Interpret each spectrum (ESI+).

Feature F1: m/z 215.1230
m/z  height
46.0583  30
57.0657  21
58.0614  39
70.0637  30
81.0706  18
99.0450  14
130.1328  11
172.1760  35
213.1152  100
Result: Fragments with one fitting formula: 81.0706 C6H9+. Elutes at 813 s.

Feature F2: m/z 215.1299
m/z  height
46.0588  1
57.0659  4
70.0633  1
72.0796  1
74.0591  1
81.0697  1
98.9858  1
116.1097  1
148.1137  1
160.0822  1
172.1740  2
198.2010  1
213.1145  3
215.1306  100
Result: Fragments with one fitting formula: 81.0697 C6H9+, 72.0796 C4H10N+. Elutes at 828 s.

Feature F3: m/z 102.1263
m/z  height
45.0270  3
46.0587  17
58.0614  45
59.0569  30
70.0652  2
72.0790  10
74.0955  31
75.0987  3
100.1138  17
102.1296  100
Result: Neutral losses: C2H4 to 74.0955. Fragments with one fitting formula: 74.0955 C4H12N+. Elutes at 841 s.

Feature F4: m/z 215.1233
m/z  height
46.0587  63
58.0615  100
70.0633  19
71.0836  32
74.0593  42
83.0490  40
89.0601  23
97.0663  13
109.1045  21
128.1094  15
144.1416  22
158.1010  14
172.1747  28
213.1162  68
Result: Not annotated. Elutes at 852 s.

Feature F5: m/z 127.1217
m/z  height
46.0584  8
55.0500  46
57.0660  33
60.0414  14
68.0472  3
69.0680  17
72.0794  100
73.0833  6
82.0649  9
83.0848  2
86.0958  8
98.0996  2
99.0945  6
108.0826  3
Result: Best ion formula, uncertain: C7H15N2+. A better scan would help confirm this. Some main peaks are unassigned, so the spectrum may be mixed. Elutes at 861 s.

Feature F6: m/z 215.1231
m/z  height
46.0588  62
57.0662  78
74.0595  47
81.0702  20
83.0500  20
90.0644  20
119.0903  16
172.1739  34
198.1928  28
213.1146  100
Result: Fragments with one fitting formula: 83.0500 C5H7O+, 81.0702 C6H9+. Elutes at 884 s.

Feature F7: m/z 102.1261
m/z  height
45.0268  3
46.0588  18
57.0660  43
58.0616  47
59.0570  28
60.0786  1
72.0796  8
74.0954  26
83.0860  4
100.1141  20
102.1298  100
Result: Neutral losses: C2H4 to 74.0954. Fragments with one fitting formula: 74.0954 C4H12N+, 72.0796 C4H10N+. Elutes at 895 s.

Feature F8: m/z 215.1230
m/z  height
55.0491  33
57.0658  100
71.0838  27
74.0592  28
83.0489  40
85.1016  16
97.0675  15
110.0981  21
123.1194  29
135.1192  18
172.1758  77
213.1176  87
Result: Fragments with one fitting formula: 85.1016 C6H13+. Elutes at 905 s.

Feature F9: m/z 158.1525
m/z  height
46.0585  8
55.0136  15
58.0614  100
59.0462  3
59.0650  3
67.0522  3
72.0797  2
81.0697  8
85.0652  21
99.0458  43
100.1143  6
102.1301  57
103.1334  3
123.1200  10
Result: The ion is C9H20NO+. Some main peaks are unassigned, so the spectrum may be mixed. Elutes at 906 s.

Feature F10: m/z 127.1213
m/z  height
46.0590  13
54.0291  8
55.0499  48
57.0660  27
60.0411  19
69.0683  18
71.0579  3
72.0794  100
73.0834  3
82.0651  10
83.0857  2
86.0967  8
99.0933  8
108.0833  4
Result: Best ion formula, uncertain: C7H15N2+. A better scan would help confirm this. Some main peaks are unassigned, so the spectrum may be mixed. Elutes at 915 s.

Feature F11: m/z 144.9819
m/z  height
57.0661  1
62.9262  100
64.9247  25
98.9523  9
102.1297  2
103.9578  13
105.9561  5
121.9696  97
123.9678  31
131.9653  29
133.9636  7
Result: Reads as inorganic or metal-containing ion. (p = 0.80). Elutes at 926 s.

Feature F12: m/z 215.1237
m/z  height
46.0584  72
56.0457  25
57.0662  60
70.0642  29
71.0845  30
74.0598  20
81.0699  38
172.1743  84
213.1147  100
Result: Fragments with one fitting formula: 71.0845 C5H11+. Elutes at 931 s.

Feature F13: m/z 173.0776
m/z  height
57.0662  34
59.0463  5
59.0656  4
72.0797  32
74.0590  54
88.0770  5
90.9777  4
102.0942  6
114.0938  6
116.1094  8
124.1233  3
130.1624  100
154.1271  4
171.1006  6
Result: Unassigned. Elutes at 935 s.

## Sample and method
Species: Taonia atomaria
Acquired on: LCMS-qTOF
Preparation in this study: Algal surface extracted for 5 s in methanol; analysed by LC-qTOF mass spectrometry.
Material: algal surface extract
Extract: methanol, 5 s surface dip
Dataset: Taonia atomaria EMPREINTES project
Accession: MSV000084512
